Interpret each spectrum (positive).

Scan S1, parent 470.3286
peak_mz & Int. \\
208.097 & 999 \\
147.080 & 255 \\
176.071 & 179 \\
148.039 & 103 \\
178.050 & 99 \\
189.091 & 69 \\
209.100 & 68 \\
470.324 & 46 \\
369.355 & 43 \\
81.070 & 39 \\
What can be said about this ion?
Tentative formulas, best first: C26H48NO4S+ (score 0.17, explains 90%). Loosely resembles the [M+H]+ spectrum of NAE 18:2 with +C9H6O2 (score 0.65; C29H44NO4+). Observed at 488 s.

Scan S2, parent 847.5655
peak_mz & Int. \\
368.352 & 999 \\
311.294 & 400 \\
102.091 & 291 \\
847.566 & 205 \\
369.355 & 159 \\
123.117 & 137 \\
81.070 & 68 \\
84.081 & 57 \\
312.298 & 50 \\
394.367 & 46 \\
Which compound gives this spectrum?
By mass alone: 123.117 C9H15+, 102.091 C5H12NO+, 84.081 C5H10N+, 81.070 C6H9+. Observed at 493 s.

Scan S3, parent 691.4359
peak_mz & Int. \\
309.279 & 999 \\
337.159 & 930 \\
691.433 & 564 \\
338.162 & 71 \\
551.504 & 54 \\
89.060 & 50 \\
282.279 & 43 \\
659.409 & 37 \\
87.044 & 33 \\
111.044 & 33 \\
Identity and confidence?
Tentative formulas, best first: C34H63N2O12+ (score 0.09, explains 92%). Observed at 500 s.

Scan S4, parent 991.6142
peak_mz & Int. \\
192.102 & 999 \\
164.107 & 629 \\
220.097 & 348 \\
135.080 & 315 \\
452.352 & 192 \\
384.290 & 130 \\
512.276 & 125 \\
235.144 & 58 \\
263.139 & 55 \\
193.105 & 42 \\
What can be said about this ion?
By mass alone: 164.107 C10H14NO+, 135.080 C9H11O+. Observed at 510 s.

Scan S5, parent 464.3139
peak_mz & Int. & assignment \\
69.070 & 999 & C5H9+ \\
423.289 & 557 & C28H39O3+ (loss of C2H3N) \\
81.070 & 396 & C6H9+ \\
281.154 & 360 & C19H21O2+ \\
405.279 & 312 & C28H37O2+ (loss of C2H5NO) \\
83.086 & 304 & C6H11+ \\
187.075 & 282 & C12H11O2+ \\
57.070 & 215 & C4H9+ \\
395.295 & 168 & C27H39O2+ (loss of C3H3NO) \\
95.086 & 155 & C7H11+ \\
Best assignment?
Ion formula probably C30H42NO3+. This ion alone may not settle the call. Observed at 522 s.

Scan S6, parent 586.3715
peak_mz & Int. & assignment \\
586.371 & 999 & precursor \\
304.115 & 268 & C14H19NNaO5+ \\
305.119 & 22 &  \\
310.274 & 21 & C19H36NO2+ \\
568.532 & 20 &  \\
185.174 & 19 &  \\
286.104 & 18 &  \\
81.070 & 15 & C6H9+ \\
220.134 & 15 & C13H18NO2+ \\
218.079 & 13 & C10H13NNaO3+ \\
What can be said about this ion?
Ion formula probably C32H53NNaO7+. This ion alone may not settle the call. Observed at 523 s.

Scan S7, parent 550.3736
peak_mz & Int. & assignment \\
208.097 & 999 & C11H14NO3+ \\
57.070 & 318 & C4H9+ \\
95.086 & 274 & C7H11+ \\
71.086 & 265 & C5H11+ \\
161.060 & 262 & C10H9O2+ \\
189.091 & 208 & C12H13O2+ \\
81.070 & 170 & C6H9+ \\
147.080 & 153 & C10H11O+ \\
83.086 & 144 & C6H11+ \\
224.092 & 144 & C11H14NO4+ \\
What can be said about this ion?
Ion formula probably C31H52NO7+. Observed at 524 s.

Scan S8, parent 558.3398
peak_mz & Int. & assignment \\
466.305 & 999 & C28H43NaO4+• \\
558.340 & 969 & precursor \\
510.319 & 905 & C29H45NNaO5+ (loss of CH4O2) \\
227.068 & 778 & C12H12NaO3+ \\
270.074 & 740 & C13H13NNaO4+ \\
437.265 & 599 & C26H38NaO4+ \\
199.037 & 559 & C10H8NaO3+ \\
211.073 & 443 & C12H12NaO2+ \\
210.065 & 411 & C12H11NaO2+• \\
228.076 & 378 & C12H13NaO3+• \\
What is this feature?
C30H49NNaO7+; most likely C30H49NO7 as [M+Na]+. No structure assigned. This ion alone may not settle the call. Observed at 527 s.

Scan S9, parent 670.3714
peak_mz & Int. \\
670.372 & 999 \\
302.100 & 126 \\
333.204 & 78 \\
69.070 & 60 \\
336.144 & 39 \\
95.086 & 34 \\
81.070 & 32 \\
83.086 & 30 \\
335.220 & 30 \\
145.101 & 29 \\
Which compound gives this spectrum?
By mass alone: 145.101 C11H13+, 95.086 C7H11+, 83.086 C6H11+, 81.070 C6H9+, 69.070 C5H9+. Observed at 541 s.

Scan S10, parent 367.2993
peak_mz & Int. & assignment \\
367.300 & 999 & precursor \\
199.966 & 821 &  \\
145.101 & 672 & C11H13+ \\
151.112 & 656 & C10H15O+ \\
215.180 & 553 & C16H23+ \\
326.342 & 526 &  \\
109.101 & 504 & C8H13+ \\
187.148 & 460 & C14H19+ \\
217.195 & 429 & C16H25+ \\
147.117 & 415 & C11H15+ \\
What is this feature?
Ion formula C26H39O+; adduct and structure open. Observed at 576 s.

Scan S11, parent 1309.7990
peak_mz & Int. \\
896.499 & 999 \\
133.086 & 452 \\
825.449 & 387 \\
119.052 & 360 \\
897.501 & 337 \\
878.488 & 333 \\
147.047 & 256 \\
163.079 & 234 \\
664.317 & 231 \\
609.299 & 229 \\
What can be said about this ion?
By mass alone: 133.086 C6H13O3+. Observed at 660 s.

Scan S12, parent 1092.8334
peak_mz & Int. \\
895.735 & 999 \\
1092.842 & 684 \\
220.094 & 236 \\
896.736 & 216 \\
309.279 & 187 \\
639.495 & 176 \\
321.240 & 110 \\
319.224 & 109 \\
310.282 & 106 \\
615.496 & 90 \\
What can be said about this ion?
Not annotated. Observed at 714 s.

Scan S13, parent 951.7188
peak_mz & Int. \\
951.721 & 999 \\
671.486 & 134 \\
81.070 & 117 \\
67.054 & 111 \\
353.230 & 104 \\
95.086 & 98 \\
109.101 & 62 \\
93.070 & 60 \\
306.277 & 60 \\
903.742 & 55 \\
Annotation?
By mass alone: 109.101 C8H13+, 95.086 C7H11+, 93.070 C7H9+, 81.070 C6H9+, 67.054 C5H7+. Observed at 720 s.

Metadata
Organism or sample type: Alternaria
Acquired on: Q Exactive
Preparation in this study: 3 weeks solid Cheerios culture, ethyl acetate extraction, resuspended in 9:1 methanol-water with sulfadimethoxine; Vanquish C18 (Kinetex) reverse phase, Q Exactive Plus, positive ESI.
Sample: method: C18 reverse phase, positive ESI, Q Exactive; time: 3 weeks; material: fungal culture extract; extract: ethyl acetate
Project: Chemical and Genetic Fungal Diversity
Keywords: LCMS, ALTERNARIA
Accession: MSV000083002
